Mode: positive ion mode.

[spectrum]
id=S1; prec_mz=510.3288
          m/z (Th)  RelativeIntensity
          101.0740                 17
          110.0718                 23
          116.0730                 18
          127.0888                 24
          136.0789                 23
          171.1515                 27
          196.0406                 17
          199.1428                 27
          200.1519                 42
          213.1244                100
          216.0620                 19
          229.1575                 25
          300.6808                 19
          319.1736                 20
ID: Tentative composition C25H44N5O6+. Observed at 3.0 min.
Peak formulas, by exact mass: 110.0718 C5H8N3+ | 213.1244 C10H17N2O3+ | 216.0620 C7H10N3O5+

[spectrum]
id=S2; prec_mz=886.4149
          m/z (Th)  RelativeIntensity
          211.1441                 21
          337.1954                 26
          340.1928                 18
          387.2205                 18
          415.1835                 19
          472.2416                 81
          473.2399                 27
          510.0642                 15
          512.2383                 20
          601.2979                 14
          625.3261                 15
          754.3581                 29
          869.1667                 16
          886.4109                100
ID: No annotation. Observed at 3.1 min.

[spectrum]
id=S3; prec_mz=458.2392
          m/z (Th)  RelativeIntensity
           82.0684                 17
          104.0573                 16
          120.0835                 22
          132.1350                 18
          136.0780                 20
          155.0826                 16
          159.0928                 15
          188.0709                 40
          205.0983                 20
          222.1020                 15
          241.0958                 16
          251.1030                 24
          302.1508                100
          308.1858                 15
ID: Unassigned. Observed at 3.7 min.

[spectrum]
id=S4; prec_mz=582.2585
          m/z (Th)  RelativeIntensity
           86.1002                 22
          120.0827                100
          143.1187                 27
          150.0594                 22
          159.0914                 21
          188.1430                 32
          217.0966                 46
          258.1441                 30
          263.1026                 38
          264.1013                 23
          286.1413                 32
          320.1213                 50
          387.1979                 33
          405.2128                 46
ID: Fragments with one fitting formula: 143.1187 C7H15N2O+. Observed at 3.7 min.

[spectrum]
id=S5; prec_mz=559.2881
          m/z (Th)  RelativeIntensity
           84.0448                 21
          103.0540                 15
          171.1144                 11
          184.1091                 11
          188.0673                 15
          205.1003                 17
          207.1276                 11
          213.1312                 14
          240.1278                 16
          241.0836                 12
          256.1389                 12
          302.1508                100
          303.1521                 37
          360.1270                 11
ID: Fragments with one fitting formula: 103.0540 C8H7+, 84.0448 C4H6NO+. Observed at 3.8 min.

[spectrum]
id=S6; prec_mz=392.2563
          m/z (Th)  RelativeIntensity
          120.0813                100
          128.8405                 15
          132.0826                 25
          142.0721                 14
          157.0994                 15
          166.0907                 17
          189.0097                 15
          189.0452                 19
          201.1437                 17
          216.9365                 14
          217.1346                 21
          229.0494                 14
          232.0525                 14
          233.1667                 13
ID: Fragments with one fitting formula: 120.0813 C8H10N+. Observed at 4.1 min.

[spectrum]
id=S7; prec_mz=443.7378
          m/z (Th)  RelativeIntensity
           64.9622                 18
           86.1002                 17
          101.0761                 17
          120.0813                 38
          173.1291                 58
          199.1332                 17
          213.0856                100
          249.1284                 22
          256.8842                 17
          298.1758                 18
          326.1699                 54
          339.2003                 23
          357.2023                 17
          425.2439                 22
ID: Fragments with one fitting formula: 120.0813 C8H10N+. Observed at 4.2 min.

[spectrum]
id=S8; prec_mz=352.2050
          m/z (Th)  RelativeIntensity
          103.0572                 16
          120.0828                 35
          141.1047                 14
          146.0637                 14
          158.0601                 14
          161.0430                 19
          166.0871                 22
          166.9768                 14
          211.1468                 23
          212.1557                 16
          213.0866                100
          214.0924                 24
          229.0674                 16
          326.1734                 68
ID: Unknown. Observed at 4.4 min.

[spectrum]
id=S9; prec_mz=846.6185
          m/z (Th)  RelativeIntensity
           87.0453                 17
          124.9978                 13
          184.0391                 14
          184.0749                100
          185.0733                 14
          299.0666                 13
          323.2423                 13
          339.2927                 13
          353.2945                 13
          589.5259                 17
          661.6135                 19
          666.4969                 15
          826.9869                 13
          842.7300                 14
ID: A weak lead: PS 40:1, C46H88NO10P, [M+H]+. A better scan would help confirm this. Observed at 8.9 min.
Peak formulas, by exact mass: 87.0453 C4H7O2+ | 184.0391 C11H6NO2+ | 299.0666 C13H16O6P+ | 323.2423 C16H35O6+ | 661.6135 C43H81O4+

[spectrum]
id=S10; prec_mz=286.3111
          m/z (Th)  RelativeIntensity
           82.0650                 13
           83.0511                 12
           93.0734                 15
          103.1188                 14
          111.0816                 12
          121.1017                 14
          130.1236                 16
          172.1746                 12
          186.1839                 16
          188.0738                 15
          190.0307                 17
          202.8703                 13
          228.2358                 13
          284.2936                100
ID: Fragments with one fitting formula: 130.1236 C7H16NO+, 82.0650 C5H8N+. Tentative formulas, best first: C18H40NO+ 0.41. Observed at 9.1 min.

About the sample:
Source given for the study: Homo sapiens
Mass spectrometer: maXis
Preparation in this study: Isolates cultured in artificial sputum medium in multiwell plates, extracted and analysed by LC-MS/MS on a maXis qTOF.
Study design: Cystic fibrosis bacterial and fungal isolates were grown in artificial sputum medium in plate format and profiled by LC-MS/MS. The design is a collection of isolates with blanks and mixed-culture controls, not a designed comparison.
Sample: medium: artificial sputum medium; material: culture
Title: CF Strains ASM Media
